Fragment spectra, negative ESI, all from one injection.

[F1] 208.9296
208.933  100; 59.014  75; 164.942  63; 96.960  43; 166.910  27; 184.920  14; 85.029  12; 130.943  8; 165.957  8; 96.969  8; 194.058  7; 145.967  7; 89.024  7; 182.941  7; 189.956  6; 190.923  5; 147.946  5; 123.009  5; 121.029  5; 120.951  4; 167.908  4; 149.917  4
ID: Reads as inorganic or metal-containing ion. Estimated probability 0.80. Retention time: 0.2 min. Energy setting: 30.

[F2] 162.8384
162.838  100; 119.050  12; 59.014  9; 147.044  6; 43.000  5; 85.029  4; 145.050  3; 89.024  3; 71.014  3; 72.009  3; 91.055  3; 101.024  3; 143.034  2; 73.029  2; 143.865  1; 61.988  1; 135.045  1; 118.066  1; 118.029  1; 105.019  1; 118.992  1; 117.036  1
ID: No annotation. The spectrum may be mixed. Retention time: 0.3 min. Energy setting: 30.

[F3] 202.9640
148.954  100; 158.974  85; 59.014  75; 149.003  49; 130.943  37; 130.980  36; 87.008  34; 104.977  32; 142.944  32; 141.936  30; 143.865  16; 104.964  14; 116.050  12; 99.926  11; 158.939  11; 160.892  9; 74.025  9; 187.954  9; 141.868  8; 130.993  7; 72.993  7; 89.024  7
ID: Reads as inorganic or metal-containing ion. Estimated probability 0.65. The spectrum may be mixed. Retention time: 0.3 min. Energy setting: 30.

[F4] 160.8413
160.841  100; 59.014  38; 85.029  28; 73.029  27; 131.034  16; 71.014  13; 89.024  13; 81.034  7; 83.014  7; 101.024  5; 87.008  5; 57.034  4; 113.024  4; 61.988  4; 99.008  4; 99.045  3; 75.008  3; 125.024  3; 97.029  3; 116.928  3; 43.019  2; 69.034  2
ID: Not annotated. The spectrum may be mixed. Retention time: 0.3 min. Energy setting: 30.

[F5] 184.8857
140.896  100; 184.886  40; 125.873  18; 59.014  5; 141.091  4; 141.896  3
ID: Reads as inorganic or metal-containing ion. Estimated probability 0.80. Retention time: 0.3 min. Energy setting: 30.

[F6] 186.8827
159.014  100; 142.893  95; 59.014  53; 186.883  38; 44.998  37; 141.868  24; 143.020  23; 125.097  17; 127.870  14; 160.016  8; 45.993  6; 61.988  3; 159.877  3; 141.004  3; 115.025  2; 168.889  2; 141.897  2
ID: Neutral losses: CO2 to 142.893. Retention time: 0.3 min. Energy setting: 30.

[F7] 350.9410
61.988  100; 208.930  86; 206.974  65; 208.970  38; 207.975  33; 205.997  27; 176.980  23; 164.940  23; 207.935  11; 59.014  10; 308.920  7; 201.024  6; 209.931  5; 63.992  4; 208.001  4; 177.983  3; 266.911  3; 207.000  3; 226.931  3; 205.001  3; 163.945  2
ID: Reads as inorganic or metal-containing ion. Estimated probability 0.65. Retention time: 0.3 min. Energy setting: 30.

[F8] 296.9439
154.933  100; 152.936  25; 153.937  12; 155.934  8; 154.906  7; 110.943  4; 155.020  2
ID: Reads as inorganic or metal-containing ion. Estimated probability 0.80. Retention time: 0.3 min. Energy setting: 30.

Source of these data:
Sample origin: Medicago sativa (alfalfa silage)
Acquired on: Thermo Orbitrap Exploris 120
Treatment: no inoculation (water spray control)
Material: alfalfa silage
Method: negative mode
Sample metadata: sample source: CK Silage; chromatography: Reversed phase; Phenomenex Kinetex HILIC (50 x 2.1 mm, 2.6 μm); factor: No inoculation
Project: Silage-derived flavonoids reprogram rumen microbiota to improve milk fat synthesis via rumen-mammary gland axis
